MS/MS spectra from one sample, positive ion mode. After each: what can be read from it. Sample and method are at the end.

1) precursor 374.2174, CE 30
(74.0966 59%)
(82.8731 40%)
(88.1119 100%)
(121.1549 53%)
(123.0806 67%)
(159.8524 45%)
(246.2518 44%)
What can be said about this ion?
Best ion formula, uncertain: C18H32NO7+. A better scan would help confirm this. The spectrum may be mixed. Observed at 2.7 min.
Fragment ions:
123.0806 = C8H11O+
88.1119 = C5H14N+
74.0966 = C4H12N+

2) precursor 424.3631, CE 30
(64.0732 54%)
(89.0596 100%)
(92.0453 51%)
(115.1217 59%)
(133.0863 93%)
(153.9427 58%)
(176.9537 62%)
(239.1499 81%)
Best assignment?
[M+NH4]+ of C22H46O6; probably Laureth-5, CCCCCCCCCCCCOCCOCCOCCOCCOCCO or a near isomer. Much of the strong signal is not assigned to this ion. The spectrum may be mixed. Observed at 2.7 min.

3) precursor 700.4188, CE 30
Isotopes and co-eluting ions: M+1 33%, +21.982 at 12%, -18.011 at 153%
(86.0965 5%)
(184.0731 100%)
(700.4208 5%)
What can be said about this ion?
Best ion formula, uncertain: C36H63NO10P+. Another ion of the same compound would help confirm this. Observed at 2.6 min.
Fragment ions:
700.4208 = C36H63NO10P+ precursor
184.0731 = C5H15NO4P+
86.0965 = C5H12N+

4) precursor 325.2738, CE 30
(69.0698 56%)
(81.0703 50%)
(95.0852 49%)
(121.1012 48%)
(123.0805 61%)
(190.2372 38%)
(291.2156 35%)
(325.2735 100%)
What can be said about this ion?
Best ion formula, uncertain: C20H37O3+. The spectrum may be mixed. Observed at 2.7 min.
Fragment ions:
325.2735 = C20H37O3+ precursor
123.0805 = C8H11O+
121.1012 = C9H13+
95.0852 = C7H11+
81.0703 = C6H9+
69.0698 = C5H9+

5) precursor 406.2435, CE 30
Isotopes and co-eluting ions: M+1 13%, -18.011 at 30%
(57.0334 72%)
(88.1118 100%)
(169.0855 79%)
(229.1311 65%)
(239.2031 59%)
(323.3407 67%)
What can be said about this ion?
Best ion formula, uncertain: C19H36NO8+. A better scan would help confirm this. Observed at 2.7 min.
Fragment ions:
169.0855 = C9H13O3+
88.1118 = C5H14N+
57.0334 = C3H5O+

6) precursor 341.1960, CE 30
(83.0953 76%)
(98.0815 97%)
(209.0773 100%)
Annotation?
Best ion formula, uncertain: C18H29O6+. A better scan would help confirm this. Much of the strong signal is not assigned to this ion. The spectrum may be mixed. Observed at 2.6 min.

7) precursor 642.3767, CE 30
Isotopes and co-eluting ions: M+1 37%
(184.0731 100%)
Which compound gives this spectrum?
Best ion formula, uncertain: C33H57NO9P+. A better scan would help confirm this. Observed at 2.7 min.
Fragment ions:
184.0731 = C5H15NO4P+

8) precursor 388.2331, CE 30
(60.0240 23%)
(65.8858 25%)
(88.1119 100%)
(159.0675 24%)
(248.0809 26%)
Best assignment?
Best ion formula, uncertain: C19H34NO7+. Another ion of the same compound would help confirm this. The spectrum may be mixed. Observed at 2.7 min.
Fragment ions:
159.0675 = C10H9NO+•
88.1119 = C5H14N+

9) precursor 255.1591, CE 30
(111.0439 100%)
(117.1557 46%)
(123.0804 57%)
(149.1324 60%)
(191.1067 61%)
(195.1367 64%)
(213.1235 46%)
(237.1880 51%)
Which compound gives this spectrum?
Best ion formula, uncertain: C14H23O4+. The spectrum may be mixed. Observed at 2.7 min.
Fragment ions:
195.1367 = C12H19O2+ (loss of C2H4O2)
191.1067 = C12H15O2+ (loss of C2H8O2)
149.1324 = C11H17+
123.0804 = C8H11O+
111.0439 = C6H7O2+

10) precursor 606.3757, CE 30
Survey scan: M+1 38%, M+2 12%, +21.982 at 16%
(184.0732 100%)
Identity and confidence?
Best ion formula, uncertain: C30H57NO9P+. A better scan would help confirm this. Observed at 2.7 min.
Fragment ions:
184.0732 = C5H15NO4P+

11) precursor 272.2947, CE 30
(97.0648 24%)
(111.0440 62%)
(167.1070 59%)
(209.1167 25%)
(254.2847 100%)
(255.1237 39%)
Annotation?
C17H38NO+; most likely C17H37NO as [M+H]+. No structure assigned. Much of the strong signal is not assigned to this ion. The spectrum may be mixed. Observed at 2.6 min.

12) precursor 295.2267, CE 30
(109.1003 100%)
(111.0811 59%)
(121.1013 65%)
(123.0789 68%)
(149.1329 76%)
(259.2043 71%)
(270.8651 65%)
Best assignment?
Best ion formula, uncertain: C18H31O3+. The spectrum may be mixed. Observed at 2.7 min.
Fragment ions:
259.2043 = C18H27O+ (loss of 2 H2O)
149.1329 = C11H17+
121.1013 = C9H13+
111.0811 = C7H11O+
109.1003 = C8H13+

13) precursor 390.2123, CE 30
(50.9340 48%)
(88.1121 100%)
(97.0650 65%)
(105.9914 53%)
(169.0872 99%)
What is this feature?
Best ion formula, uncertain: C18H32NO8+. A better scan would help confirm this. The spectrum may be mixed. Observed at 2.7 min.
Fragment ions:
97.0650 = C6H9O+
88.1121 = C5H14N+

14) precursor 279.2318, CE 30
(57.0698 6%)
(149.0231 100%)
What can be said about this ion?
The ion is C18H31O2+. A better scan would help confirm this. Much of the strong signal is not assigned to this ion. The spectrum may be mixed. Observed at 2.7 min.

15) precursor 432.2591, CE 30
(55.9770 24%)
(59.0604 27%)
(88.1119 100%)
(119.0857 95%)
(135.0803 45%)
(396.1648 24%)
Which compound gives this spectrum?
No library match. No formula scored well. Small ions: 135.0803 C9H11O+, 119.0857 C9H11+, 88.1119 C5H14N+, 59.0604 C2H7N2+. The spectrum may be mixed. Observed at 2.7 min.

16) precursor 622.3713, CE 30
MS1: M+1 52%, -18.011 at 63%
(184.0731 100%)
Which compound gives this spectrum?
A weak lead: PC 22:2;O2, C30H56NO10P, [M+H]+. Observed at 2.7 min.
Fragment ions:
184.0731 = C5H15NO4P+

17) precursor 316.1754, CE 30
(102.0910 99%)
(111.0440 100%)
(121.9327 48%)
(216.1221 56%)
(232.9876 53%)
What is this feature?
Best ion formula, uncertain: C15H26NO6+. The spectrum may be mixed. Observed at 2.7 min.
Fragment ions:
216.1221 = C10H18NO4+
111.0440 = C6H7O2+
102.0910 = C5H12NO+

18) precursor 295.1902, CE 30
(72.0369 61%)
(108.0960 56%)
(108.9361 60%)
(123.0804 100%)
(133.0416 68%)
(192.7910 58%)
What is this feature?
Best ion formula, uncertain: C17H27O4+. The spectrum may be mixed. Observed at 2.7 min.

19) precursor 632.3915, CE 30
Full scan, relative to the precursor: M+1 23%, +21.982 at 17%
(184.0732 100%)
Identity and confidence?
Likely the lipid PS 26:1 (C32H60NO10P, [M+H-H2O]+). Observed at 2.7 min.
Fragment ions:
184.0732 = C5H15NO4P+

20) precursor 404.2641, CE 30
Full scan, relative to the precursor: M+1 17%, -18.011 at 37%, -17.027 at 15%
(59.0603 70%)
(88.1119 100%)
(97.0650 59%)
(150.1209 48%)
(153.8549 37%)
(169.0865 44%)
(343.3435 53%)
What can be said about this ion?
Best ion formula, uncertain: C20H38NO7+. A better scan would help confirm this. Much of the strong signal is not assigned to this ion. Observed at 2.7 min.

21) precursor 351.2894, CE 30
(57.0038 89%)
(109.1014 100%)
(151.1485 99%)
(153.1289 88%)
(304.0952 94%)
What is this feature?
Best ion formula, uncertain: C22H39O3+. Much of the strong signal is not assigned to this ion. The spectrum may be mixed. Observed at 2.7 min.

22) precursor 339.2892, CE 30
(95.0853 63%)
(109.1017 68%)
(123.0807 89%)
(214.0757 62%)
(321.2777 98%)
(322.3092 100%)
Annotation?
Best ion formula, uncertain: C21H39O3+. The spectrum may be mixed. Observed at 2.6 min.
Fragment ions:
321.2777 = C21H37O2+ (loss of H2O)
123.0807 = C8H11O+
109.1017 = C8H13+
95.0853 = C7H11+

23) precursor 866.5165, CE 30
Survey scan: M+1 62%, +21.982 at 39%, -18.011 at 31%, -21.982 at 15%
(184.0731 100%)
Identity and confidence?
Best ion formula, uncertain: C46H77NO12P+. Observed at 2.7 min.
Fragment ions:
184.0731 = C5H15NO4P+
Structure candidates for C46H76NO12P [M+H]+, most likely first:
CCC=CCC(O)C=CC=CC=CC=CC(O)C(O)CCCC(=O)OCC(COP(=O)([O-])OCC[N+](C)(C)C)OC(=O)CCCCCCCCc1oc(CCC)c(C)c1C: 0.22
CCC=CCC(O)C=CC=CC=CC=CC(O)C(O)CCCC(=O)OC(COC(=O)CCCCCCCCc1oc(CCC)c(C)c1C)COP(=O)([O-])OCC[N+](C)(C)C: 0.20
not listed: 0.58

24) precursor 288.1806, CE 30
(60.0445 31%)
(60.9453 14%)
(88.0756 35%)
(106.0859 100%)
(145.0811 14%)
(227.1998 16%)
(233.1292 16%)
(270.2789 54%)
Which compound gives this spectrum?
Best ion formula, uncertain: C14H26NO5+. The spectrum may be mixed. Observed at 2.7 min.
Fragment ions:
106.0859 = C4H12NO2+
88.0756 = C4H10NO+
60.0445 = C2H6NO+

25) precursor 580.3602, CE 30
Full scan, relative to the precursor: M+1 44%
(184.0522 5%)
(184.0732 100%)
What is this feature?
C28H55NO9P+; most likely C28H54NO9P as [M+H]+. No structure assigned. Class: Glycerophospholipids. Observed at 2.7 min.
Fragment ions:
184.0732 = C5H15NO4P+

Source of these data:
Species: Caenorhabditis elegans
Mass spectrometer: Thermo Orbitrap ID-X Tribrid
Study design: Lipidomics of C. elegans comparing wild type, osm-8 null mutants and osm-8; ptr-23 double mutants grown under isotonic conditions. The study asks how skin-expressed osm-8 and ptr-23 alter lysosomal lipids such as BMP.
Material: whole worms (day 1 adults)
Time: day 1 adult
Method: positive mode lipidomics, C18
Medium: NGM plates with OP50, 51 mM NaCl
Genotype: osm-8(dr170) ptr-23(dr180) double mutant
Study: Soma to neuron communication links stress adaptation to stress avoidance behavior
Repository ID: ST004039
